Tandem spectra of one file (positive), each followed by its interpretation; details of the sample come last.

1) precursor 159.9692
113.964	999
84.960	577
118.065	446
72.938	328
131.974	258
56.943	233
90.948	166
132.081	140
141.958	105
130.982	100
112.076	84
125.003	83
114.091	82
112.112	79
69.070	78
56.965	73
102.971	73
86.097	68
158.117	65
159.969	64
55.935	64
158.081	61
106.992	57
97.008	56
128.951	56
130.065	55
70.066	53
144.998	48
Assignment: Reads as iron adduct ion (FeC3H6NO3+). (p = 0.97). Retention 0.3 min.

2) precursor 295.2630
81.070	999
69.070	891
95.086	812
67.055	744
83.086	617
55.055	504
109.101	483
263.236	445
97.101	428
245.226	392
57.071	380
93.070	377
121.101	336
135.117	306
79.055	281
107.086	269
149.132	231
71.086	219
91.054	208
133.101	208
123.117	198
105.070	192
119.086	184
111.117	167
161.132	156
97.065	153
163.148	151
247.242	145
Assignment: Tentatively the lipid FA 18:1;O methyl ester (C19H36O3, [M+H-H2O]+). (p = 0.66). Retention 0.3 min.
Peaks: 55.055 C4H7+; 57.071 C4H9+; 67.055 C5H7+; 69.070 C5H9+; 71.086 C5H11+; 79.055 C6H7+; 81.070 C6H9+; 83.086 C6H11+; 91.054 C7H7+; 93.070 C7H9+; 95.086 C7H11+; 97.065 C6H9O+; 97.101 C7H13+; 105.070 C8H9+; 107.086 C8H11+; 109.101 C8H13+; 111.117 C8H15+; 119.086 C9H11+; 121.101 C9H13+; 123.117 C9H15+; 133.101 C10H13+; 135.117 C10H15+; 149.132 C11H17+; 161.132 C12H17+; 163.148 C12H19+; 245.226 C18H29+ (CH6O2 lost); 247.242 C18H31+ (CH4O2 lost)

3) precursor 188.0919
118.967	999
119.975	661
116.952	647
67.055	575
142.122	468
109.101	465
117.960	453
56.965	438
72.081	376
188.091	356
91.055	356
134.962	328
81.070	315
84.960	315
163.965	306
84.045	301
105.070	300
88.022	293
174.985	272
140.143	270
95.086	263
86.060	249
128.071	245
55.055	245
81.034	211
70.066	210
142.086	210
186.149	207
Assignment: The ion is C8H14NO4+. A better scan would help confirm this. Some main peaks are unassigned, so the spectrum may be mixed. Retention 0.3 min.

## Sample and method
Acquired on: Q Exactive Plus
Sample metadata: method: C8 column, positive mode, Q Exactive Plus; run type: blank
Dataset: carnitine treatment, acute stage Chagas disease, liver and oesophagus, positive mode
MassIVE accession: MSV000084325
